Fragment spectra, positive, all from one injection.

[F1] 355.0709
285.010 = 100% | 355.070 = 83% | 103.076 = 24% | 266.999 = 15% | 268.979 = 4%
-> Likely siloxane background ion. Retention time: 29.8 min.

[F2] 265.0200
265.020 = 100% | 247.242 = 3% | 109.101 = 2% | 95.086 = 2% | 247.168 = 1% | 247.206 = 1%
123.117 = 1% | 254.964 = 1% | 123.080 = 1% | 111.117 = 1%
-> No confident match or formula. Retention time: 29.8 min.

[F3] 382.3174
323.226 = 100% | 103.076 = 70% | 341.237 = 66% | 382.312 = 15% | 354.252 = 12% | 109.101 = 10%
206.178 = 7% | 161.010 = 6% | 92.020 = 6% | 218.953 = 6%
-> Small ions: 109.101 C8H13+, 103.076 C5H11O2+. Retention time: 29.8 min.

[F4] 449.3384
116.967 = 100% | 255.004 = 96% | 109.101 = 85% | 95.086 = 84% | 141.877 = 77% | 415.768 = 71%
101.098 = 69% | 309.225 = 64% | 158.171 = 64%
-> Ion formula probably C26H45N2O4+. A better scan would help confirm this. Retention time: 29.9 min.

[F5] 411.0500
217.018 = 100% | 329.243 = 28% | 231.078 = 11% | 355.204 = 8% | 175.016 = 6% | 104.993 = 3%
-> No confident match or formula. Retention time: 30.0 min.

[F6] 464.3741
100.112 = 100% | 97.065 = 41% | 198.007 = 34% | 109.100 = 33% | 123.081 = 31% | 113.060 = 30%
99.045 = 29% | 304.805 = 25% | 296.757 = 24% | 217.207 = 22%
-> Ion formula probably C28H50NO4+. Retention time: 30.1 min.
Annotated peaks: 123.081: C8H11O+; 113.060: C6H9O2+; 100.112: C6H14N+; 99.045: C5H7O2+; 97.065: C6H9O+

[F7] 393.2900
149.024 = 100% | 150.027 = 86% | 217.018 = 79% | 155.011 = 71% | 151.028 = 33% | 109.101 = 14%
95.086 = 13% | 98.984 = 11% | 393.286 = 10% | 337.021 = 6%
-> Small ions: 109.101 C8H13+, 95.086 C7H11+. Retention time: 30.1 min.

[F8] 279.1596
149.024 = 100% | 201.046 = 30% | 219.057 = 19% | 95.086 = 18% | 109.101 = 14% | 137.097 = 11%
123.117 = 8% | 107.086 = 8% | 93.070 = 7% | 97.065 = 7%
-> C16H23O4+; most likely C16H22O4 as [M+H]+. No structure assigned. Class: Benzene and substituted derivatives. Retention time: 30.1 min.
Annotated peaks: 149.024: C8H5O3+ (C8H18O lost); 137.097: C9H13O+ (C7H10O3 lost); 123.117: C9H15+ (C7H8O4 lost); 109.101: C8H13+ (C8H10O4 lost); 107.086: C8H11+ (C8H12O4 lost); 97.065: C6H9O+ (C10H14O3 lost); 95.086: C7H11+ (C9H12O4 lost); 93.070: C7H9+ (C9H14O4 lost)
Chance of each structure for C16H22O4 [M+H]+: Dibutyl phthalate, CCCCOC(=O)c1ccccc1C(=O)OCCCC: 30%; Diisobutyl phthalate, CC(C)COC(=O)c1ccccc1C(=O)OCC(C)C: 7%; none of these: 63%

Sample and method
Source: Mus musculus
Mass spectrometer: LTQ Orbitrap Velos
Treatment: mock infection (PBS)
Time: 2 days
Method: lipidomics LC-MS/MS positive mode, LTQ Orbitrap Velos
Material: lung
Project: Mouse lung lipidome response to a wild type infectious clone of H7N9 Influenza virus and mutants
